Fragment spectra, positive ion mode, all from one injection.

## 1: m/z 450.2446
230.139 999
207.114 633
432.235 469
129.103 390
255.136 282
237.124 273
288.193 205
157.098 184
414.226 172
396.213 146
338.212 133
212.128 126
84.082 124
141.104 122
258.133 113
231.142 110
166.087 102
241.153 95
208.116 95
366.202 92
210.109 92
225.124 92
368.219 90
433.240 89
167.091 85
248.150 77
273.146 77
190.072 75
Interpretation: Mass differences fit H2O to 432.235, 2 H2O to 414.226, 3 H2O to 396.213, C6H10O5 to 288.193. By mass alone: 84.082 C5H10N+. RT 1.0 min.

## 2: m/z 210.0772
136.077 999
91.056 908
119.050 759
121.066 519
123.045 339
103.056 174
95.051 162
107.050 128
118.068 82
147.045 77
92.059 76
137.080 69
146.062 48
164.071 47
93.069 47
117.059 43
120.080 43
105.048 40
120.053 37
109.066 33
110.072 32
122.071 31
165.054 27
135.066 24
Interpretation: Tentatively N-Formyl-tyrosine, O=CNC(Cc1ccc(O)cc1)C(=O)O (C10H11NO4, [M+H]+). Likely class: Carboxylic acids and derivatives. RT 1.0 min.
Possible structures for C10H11NO4 [M+H]+ (probability): N-Formyl-tyrosine, O=CNC(Cc1ccc(O)cc1)C(=O)O, p=0.61; [5-(2-formamidoethyl)-2-hydroxyphenyl] formate, O=CNCCc1ccc(O)c(OC=O)c1, p=0.04; something else, p=0.35
Peaks: 164.071 = C9H10NO2+ (loss of CH2O2); 147.045 = C9H7O2+ (loss of CH5NO2); 146.062 = C9H8NO+ (loss of CH2O2 + H2O); 136.077 = C8H10NO+ (loss of C2H2O3); 123.045 = C7H7O2+ (loss of C3H5NO2); 121.066 = C8H9O+ (loss of C2H3NO3); 119.050 = C8H7O+ (loss of C2H5NO3); 107.050 = C7H7O+; 95.051 = C6H7O+; 91.056 = C7H7+

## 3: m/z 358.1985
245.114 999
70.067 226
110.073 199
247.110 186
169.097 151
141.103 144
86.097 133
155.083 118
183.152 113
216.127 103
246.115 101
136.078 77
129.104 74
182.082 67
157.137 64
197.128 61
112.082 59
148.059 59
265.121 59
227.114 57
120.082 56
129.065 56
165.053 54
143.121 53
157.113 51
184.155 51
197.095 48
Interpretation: [M+H]+ of C16H27N3O6; a weak lead is Ile-Pro-Glu, CCC(C)C(N)C(=O)N1CCCC1C(=O)NC(CCC(=O)O)C(=O)O or something close to it. RT 1.0 min.
Possible structures for C16H27N3O6 [M+H]+ (probability): Ile-Pro-Glu, CCC(C)C(N)C(=O)N1CCCC1C(=O)NC(CCC(=O)O)C(=O)O, p=0.15; Leu-Pro-Glu, CC(C)CC(N)C(=O)N1CCCC1C(=O)NC(CCC(=O)O)C(=O)O, p=0.10; CCC(C)C(N)C(=O)N1CCCC1C(=O)NC(C(=O)O)C(C)C(=O)O (in silico), p=0.04; CCC(C)C(N)C(=O)N1CCCC1C(=O)NC(CC(=O)O)C(=O)OC (in silico), p=0.03; something else, p=0.68
Peaks: 265.121 = C13H17N2O4+ (loss of C3H11NO2); 247.110 = C13H15N2O3+; 245.114 = C10H17N2O5+; 216.127 = C13H16N2O+•; 182.082 = C9H12NO3+; 155.083 = C7H11N2O2+; 141.103 = C7H13N2O+; 129.104 = C6H13N2O+; 120.082 = C8H10N+; 110.073 = C5H8N3+; 86.097 = C5H12N+; 70.067 = C4H8N+

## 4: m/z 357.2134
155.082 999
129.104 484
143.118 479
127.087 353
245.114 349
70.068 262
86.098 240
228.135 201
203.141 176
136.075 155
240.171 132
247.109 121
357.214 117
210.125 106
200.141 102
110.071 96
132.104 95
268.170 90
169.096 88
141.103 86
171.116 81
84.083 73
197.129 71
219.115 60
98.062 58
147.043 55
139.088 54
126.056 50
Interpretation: Likely formula C16H28N4O5 ([M+H]+, ion C16H29N4O5+). Likely class: Polypeptides. RT 1.1 min.
Peaks: 357.214 = C16H29N4O5+ (precursor); 247.109 = C13H15N2O3+; 245.114 = C10H17N2O5+; 240.171 = C12H22N3O2+; 210.125 = C10H16N3O2+; 203.141 = C9H19N2O3+; 200.141 = C9H18N3O2+; 197.129 = C10H17N2O2+; 155.082 = C7H11N2O2+; 141.103 = C7H13N2O+; 139.088 = C7H11N2O+; 136.075 = C6H8N4+•; 132.104 = C6H14NO2+; 129.104 = C6H13N2O+; 127.087 = C6H11N2O+; 126.056 = C6H8NO2+; 110.071 = C5H8N3+

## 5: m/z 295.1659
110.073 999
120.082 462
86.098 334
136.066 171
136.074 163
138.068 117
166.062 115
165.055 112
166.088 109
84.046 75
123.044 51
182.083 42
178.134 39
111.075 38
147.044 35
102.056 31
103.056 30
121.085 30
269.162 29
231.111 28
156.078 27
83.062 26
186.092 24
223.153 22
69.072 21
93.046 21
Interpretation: [M+H]+ of C15H22N2O4; probably H-Leu-Tyr-OH, CC(C)CC(N)C(=O)NC(Cc1ccc(O)cc1)C(=O)O or a near isomer. Likely class: Carboxylic acids and derivatives. RT 1.1 min.
Possible structures for C15H22N2O4 [M+H]+ (probability): H-Leu-Tyr-OH, CC(C)CC(N)C(=O)NC(Cc1ccc(O)cc1)C(=O)O, p=0.11; 2-(6-aminohexanoylamino)-3-(4-hydroxyphenyl)propanoic acid, NCCCCCC(=O)NC(Cc1ccc(O)cc1)C(=O)O, p=0.05; something else, p=0.84
Peaks: 182.083 = C9H12NO3+; 166.088 = C9H12NO2+; 165.055 = C9H9O3+; 138.068 = C8H10O2+•; 123.044 = C7H7O2+; 120.082 = C8H10N+; 86.098 = C5H12N+; 84.046 = C4H6NO+

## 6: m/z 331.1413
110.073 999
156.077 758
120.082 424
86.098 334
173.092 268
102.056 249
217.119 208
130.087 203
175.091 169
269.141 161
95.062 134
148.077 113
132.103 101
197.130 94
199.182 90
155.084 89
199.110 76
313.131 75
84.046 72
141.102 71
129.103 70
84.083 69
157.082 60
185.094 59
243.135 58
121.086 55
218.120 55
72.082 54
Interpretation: Likely formula C16H18N4O4 ([M+H]+, ion C16H19N4O4+). Likely class: Carboxylic acids and derivatives. RT 1.1 min.
Possible structures for C16H18N4O4 [M+H]+ (probability): O=C(Cc1ccccc1)NCC(=O)NC(Cc1cnc[nH]1)C(=O)O, p=0.16; CC(=O)Nc1ccc(CC(=O)NC(Cc2cnc[nH]2)C(=O)O)cc1, p=0.11; O=CNC(Cc1ccccc1)C(=O)NC(Cc1cnc[nH]1)C(=O)O (in silico), p=0.06; O=C(CCNC(=O)c1ccccc1)NC(Cc1cnc[nH]1)C(=O)O, p=0.03; something else, p=0.64
Peaks: 313.131 = C16H17N4O3+ (loss of H2O); 269.141 = C15H17N4O+ (loss of CH2O3); 199.110 = C9H15N2O3+; 185.094 = C8H13N2O3+; 156.077 = C6H10N3O2+; 148.077 = C9H10NO+; 141.102 = C7H13N2O+; 132.103 = C6H14NO2+; 130.087 = C6H12NO2+; 129.103 = C6H13N2O+; 120.082 = C8H10N+; 110.073 = C5H8N3+; 102.056 = C4H8NO2+; 95.062 = C5H7N2+; 86.098 = C5H12N+; 84.046 = C4H6NO+; 72.082 = C4H10N+

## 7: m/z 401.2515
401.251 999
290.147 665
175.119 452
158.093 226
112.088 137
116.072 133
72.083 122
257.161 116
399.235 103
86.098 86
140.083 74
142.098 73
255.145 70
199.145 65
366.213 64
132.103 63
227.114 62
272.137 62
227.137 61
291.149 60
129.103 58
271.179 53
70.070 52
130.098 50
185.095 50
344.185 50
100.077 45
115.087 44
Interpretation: By mass alone: 158.093 C6H12N3O2+, 132.103 C6H14NO2+, 130.098 C5H12N3O+, 116.072 C5H10NO2+, 100.077 C5H10NO+, 86.098 C5H12N+. RT 1.1 min.

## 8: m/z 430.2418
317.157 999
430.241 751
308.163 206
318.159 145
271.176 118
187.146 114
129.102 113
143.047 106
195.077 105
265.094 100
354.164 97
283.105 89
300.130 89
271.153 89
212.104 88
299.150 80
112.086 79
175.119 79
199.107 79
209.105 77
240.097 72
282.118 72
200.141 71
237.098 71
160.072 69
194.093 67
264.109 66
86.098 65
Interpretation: By mass alone: 86.098 C5H12N+. RT 1.2 min.

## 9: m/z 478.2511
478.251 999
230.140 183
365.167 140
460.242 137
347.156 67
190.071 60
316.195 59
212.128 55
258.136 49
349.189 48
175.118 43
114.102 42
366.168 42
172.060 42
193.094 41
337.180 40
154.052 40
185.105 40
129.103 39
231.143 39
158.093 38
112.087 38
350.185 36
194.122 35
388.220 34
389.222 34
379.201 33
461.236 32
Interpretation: Mass differences fit H2O to 460.242. By mass alone: 154.052 C7H8NO3+, 112.087 C5H10N3+. RT 1.2 min.

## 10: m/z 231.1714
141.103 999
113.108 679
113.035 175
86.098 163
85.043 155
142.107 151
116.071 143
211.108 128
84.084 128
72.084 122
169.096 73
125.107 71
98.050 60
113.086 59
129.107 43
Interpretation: Tentative composition C11H23N2O3+. This spectrum alone may not be enough to confirm it. RT 1.2 min.
Peaks: 141.103 = C7H13N2O+ (loss of C4H10O2); 116.071 = C5H10NO2+; 113.108 = C6H13N2+; 113.035 = C4H5N2O2+

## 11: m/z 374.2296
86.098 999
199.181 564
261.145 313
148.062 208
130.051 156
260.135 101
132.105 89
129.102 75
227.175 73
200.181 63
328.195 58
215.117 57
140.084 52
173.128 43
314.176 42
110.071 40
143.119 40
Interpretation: Likely formula C17H31N3O6 ([M+H]+, ion C17H32N3O6+). RT 1.3 min.
Possible structures for C17H31N3O6 [M+H]+ (probability): Ile-Ile-Glu, CCC(C)C(N)C(=O)NC(C(=O)NC(CCC(=O)O)C(=O)O)C(C)CC, p=0.06; Leu-Leu-Glu, CC(C)CC(N)C(=O)NC(CC(C)C)C(=O)NC(CCC(=O)O)C(=O)O, p=0.06; Ile-Leu-Glu, CCC(C)C(N)C(=O)NC(CC(C)C)C(=O)NC(CCC(=O)O)C(=O)O, p=0.05; something else, p=0.83
Peaks: 261.145 = C11H21N2O5+; 199.181 = C11H23N2O+; 148.062 = C5H10NO4+; 130.051 = C5H8NO3+; 129.102 = C6H13N2O+

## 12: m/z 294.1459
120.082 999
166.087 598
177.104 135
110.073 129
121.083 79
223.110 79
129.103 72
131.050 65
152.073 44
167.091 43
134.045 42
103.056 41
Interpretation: [M+H]+ of C14H19N3O4; probably Ala-Gly-Phe, CC(N)C(=O)NCC(=O)NC(Cc1ccccc1)C(=O)O or a near isomer. Likely class: Polypeptides. RT 1.4 min.
Possible structures for C14H19N3O4 [M+H]+ (probability): Ala-Gly-Phe, CC(N)C(=O)NCC(=O)NC(Cc1ccccc1)C(=O)O, p=0.73; something else, p=0.27
Peaks: 223.110 = C11H15N2O3+ (loss of C3H5NO); 177.104 = C10H13N2O+; 166.087 = C9H12NO2+; 152.073 = C8H10NO2+; 131.050 = C9H7O+; 129.103 = C6H13N2O+; 120.082 = C8H10N+; 103.056 = C8H7+

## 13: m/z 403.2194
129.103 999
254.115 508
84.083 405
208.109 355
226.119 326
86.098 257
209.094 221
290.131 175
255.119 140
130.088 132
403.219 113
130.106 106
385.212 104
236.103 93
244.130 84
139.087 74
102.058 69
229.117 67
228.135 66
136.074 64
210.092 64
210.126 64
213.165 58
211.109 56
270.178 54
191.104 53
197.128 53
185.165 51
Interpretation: Tentative composition C17H31N4O7+. RT 1.4 min.
Peaks: 403.219 = C17H31N4O7+ (precursor); 385.212 = C17H29N4O6+ (loss of H2O); 254.115 = C11H16N3O4+; 244.130 = C10H18N3O4+; 228.135 = C10H18N3O3+; 211.109 = C10H15N2O3+; 210.092 = C14H12NO+; 209.094 = C10H13N2O3+; 208.109 = C10H14N3O2+; 191.104 = C7H15N2O4+; 139.087 = C7H11N2O+; 129.103 = C6H13N2O+; 86.098 = C5H12N+

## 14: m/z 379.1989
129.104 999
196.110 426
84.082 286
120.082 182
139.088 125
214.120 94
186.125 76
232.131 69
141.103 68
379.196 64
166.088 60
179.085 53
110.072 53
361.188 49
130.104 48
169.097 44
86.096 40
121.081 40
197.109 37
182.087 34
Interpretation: Tentative composition C18H27N4O5+. RT 1.4 min.
Peaks: 232.131 = C9H18N3O4+; 214.120 = C9H16N3O3+; 196.110 = C9H14N3O2+; 186.125 = C8H16N3O2+; 166.088 = C9H12NO2+; 141.103 = C7H13N2O+; 139.088 = C7H11N2O+; 129.104 = C6H13N2O+; 120.082 = C8H10N+; 110.072 = C5H8N3+; 84.082 = C5H10N+

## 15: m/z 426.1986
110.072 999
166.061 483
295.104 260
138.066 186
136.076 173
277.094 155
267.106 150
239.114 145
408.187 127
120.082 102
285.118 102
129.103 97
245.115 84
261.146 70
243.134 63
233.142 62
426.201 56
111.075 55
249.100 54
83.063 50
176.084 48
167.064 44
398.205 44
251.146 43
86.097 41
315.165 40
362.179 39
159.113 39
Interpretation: By mass alone: 120.082 C8H10N+. RT 1.5 min.

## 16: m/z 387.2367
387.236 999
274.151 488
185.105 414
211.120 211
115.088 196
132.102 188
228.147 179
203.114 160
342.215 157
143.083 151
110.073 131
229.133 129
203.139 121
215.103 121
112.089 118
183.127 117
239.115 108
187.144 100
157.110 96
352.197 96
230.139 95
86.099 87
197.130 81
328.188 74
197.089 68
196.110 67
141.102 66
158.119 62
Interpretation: By mass alone: 158.119 C8H16NO2+, 143.083 C6H11N2O2+, 115.088 C5H11N2O+. RT 1.5 min.

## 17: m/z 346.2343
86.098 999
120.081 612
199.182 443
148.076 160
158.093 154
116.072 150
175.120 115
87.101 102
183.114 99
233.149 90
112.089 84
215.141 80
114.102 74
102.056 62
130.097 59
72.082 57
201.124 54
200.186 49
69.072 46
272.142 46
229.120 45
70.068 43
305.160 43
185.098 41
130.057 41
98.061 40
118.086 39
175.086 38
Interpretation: Likely formula C16H31N3O5 ([M+H]+, ion C16H32N3O5+). RT 1.5 min.
Peaks: 229.120 = C10H17N2O4+; 215.141 = C10H19N2O3+; 199.182 = C11H23N2O+; 185.098 = C13H13O+; 183.114 = C9H15N2O2+; 158.093 = C6H12N3O2+; 148.076 = C9H10NO+; 120.081 = C8H10N+; 116.072 = C5H10NO2+; 102.056 = C4H8NO2+

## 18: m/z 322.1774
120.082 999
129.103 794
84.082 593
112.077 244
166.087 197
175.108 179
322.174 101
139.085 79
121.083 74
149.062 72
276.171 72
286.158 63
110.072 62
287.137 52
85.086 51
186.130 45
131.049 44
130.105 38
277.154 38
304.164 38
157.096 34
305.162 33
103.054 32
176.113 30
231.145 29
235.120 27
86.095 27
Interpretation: By mass alone: 129.103 C6H13N2O+, 120.082 C8H10N+, 110.072 C5H8N3+. RT 1.5 min.

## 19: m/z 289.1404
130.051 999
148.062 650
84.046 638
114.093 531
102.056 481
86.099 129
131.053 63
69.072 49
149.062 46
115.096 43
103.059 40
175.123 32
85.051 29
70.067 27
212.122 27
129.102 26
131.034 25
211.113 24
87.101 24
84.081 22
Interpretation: By mass alone: 130.051 C5H8NO3+, 114.093 C6H12NO+, 102.056 C4H8NO2+. RT 1.6 min.

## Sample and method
Source given for the study: food metagenome
Acquired on: maXis
Sample metadata: material: black ant; extract: ethanol-water (19:1); method: C18 reverse phase, positive ESI, maXis Impact HD
Data set: GFOP - Food - Italy - Italy plate2
MassIVE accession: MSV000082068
